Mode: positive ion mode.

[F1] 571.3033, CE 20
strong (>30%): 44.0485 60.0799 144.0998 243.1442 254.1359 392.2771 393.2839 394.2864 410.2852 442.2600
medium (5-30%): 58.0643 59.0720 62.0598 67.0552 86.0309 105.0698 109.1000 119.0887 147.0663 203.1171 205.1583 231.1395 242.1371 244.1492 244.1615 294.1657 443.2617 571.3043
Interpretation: Mass differences fit C5H7NO3 to 442.2600. Small ions: 147.0663 C7H7N4+, 105.0698 C8H9+, 62.0598 C2H8NO+, 60.0799 C3H10N+, 58.0643 C3H8N+. Eluted at 566 s.

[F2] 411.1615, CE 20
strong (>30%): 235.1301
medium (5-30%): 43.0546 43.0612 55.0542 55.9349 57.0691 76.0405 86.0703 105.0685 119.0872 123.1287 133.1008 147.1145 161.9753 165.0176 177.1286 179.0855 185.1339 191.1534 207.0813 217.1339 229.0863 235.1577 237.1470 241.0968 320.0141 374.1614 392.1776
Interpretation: Mass differences fit C6H8O6 to 235.1301. Tentative composition C18H28NaO9+. This ion alone may not settle the call. Eluted at 566 s.

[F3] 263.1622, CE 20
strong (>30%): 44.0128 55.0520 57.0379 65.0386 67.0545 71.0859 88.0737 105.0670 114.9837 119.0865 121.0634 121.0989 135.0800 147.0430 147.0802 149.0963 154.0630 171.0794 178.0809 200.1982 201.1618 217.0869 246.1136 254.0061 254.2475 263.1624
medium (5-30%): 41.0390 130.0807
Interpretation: Small ions: 135.0800 C9H11O+, 71.0859 C5H11+, 67.0545 C5H7+, 65.0386 C5H5+, 41.0390 C3H5+. Eluted at 567 s.

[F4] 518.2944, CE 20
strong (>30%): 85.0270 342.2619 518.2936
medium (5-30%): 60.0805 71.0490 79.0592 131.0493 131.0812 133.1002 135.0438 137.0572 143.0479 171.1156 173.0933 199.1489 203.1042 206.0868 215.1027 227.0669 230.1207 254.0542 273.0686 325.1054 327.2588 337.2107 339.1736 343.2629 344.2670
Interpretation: Mass differences fit C6H8O6 to 342.2619. Small ions: 171.1156 C13H15+, 133.1002 C10H13+, 131.0812 C5H11N2O2+, 71.0490 C4H7O+, 60.0805 C3H10N+. Eluted at 567 s.

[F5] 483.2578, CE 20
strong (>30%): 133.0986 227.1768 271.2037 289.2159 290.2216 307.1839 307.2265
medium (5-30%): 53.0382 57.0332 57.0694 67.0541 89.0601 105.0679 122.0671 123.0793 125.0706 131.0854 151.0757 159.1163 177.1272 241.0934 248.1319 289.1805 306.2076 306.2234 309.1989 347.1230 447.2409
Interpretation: Mass differences fit C6H8O6 to 307.2265. Tentative composition C25H39O9+. This ion alone may not settle the call. Eluted at 568 s.

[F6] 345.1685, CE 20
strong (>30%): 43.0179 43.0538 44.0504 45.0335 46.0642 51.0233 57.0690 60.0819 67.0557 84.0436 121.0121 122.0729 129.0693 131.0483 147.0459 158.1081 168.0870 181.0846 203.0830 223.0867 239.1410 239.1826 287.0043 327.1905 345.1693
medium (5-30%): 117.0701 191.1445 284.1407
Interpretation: Fragment formulas: 131.0483 C9H7O+, 121.0121 C3H5O5+, 57.0690 C4H9+, 51.0233 C4H3+, 45.0335 C2H5O+, 43.0179 C2H3O+. Tentative composition C20H25O5+. Eluted at 568 s.

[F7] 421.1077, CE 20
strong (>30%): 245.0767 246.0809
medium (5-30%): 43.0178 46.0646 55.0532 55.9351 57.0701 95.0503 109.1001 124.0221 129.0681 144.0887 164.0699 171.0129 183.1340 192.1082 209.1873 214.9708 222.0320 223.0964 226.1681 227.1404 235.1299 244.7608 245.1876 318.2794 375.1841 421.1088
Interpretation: Mass differences fit C6H8O6 to 245.0767. Small ions: 57.0701 C4H9+, 46.0646 C2H8N+, 43.0178 C2H3O+. Eluted at 569 s.

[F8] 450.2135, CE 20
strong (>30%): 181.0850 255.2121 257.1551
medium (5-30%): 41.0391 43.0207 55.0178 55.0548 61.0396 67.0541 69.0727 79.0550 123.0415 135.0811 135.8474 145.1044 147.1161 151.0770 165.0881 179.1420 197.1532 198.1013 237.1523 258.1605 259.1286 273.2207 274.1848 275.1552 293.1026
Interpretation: Small ions: 147.1161 C11H15+, 67.0541 C5H7+, 55.0178 C3H3O+. Eluted at 572 s.

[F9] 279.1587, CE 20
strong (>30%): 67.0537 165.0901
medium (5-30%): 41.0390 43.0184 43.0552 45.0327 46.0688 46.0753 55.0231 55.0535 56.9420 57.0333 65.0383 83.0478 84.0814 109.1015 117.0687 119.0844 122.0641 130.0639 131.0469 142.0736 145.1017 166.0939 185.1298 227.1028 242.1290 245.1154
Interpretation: Tentative composition C16H23O4+. Eluted at 573 s.

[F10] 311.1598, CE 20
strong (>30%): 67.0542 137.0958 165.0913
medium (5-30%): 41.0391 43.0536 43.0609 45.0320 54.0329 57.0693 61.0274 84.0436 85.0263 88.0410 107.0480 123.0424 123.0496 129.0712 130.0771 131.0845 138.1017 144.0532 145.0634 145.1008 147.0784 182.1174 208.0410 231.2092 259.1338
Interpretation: Mass differences fit C5H7NO3 to 182.1174. Small ions: 145.1008 C11H13+, 137.0958 C9H13O+, 131.0845 C10H11+, 84.0436 C4H6NO+, 67.0542 C5H7+, 57.0693 C4H9+, 43.0536 C3H7+. Possible markers: 84.0436 (glutamate or glutamine fragment). Eluted at 574 s.

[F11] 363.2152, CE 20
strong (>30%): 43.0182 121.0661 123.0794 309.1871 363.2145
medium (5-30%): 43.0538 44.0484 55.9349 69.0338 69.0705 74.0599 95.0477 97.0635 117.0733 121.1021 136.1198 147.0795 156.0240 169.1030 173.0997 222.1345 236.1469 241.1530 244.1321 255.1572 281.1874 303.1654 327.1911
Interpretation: Composition C21H31O5+; not identified further. Eluted at 574 s.

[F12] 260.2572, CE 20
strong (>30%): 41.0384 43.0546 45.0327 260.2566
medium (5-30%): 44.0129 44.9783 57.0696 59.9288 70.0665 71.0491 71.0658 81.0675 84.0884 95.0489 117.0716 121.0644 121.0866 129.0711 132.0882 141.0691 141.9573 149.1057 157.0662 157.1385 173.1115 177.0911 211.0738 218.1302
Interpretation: Tentative composition C15H34NO2+. Eluted at 577 s.

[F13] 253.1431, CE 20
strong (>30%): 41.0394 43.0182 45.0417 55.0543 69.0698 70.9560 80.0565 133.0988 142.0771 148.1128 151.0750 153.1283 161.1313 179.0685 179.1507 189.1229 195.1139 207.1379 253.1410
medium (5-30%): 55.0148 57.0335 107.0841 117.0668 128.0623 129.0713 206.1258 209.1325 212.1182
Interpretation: Mass differences fit CH2O2 to 207.1379. Tentative composition C14H21O4+. A better scan would help confirm this. Eluted at 580 s.

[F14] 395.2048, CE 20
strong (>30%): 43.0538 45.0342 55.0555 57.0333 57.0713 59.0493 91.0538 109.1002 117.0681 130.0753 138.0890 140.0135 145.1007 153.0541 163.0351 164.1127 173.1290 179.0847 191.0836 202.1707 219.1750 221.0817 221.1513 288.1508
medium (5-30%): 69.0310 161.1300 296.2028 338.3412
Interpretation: Small ions: 153.0541 C8H9O3+, 145.1007 C11H13+, 109.1002 C8H13+, 91.0538 C7H7+, 59.0493 C3H7O+, 57.0333 C3H5O+, 43.0538 C3H7+. Possible markers: 91.0538 (benzyl or tropylium). Eluted at 580 s.

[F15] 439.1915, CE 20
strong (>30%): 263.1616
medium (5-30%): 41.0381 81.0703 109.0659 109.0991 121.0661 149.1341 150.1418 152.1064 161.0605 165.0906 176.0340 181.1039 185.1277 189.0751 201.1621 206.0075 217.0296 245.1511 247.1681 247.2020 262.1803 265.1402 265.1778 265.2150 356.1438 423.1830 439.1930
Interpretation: Tentative composition C20H32NaO9+. This spectrum alone may not be enough to confirm it. Eluted at 582 s.

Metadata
Organism or sample type: Homo sapiens
MS platform: Bruker TIMS tof MS
Preparation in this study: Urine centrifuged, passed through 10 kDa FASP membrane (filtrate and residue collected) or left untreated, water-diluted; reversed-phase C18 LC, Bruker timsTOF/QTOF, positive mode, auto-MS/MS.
Study design: Evaluates filter aided sample preparation (FASP) as a way to isolate both protein and metabolite fractions from one urine sample. Metabolite profiles of FASP filtrate and FASP residue (concentrate) are compared with untreated raw urine by LC-MS.
Material: urine
Extract: FASP residue (concentrate)
Run details: chromatography: Reversed phase; Bruker Intensity Solo 1.8 C18-2 (2.1 × 100 mm 1.8 μm 90 Å)
Study: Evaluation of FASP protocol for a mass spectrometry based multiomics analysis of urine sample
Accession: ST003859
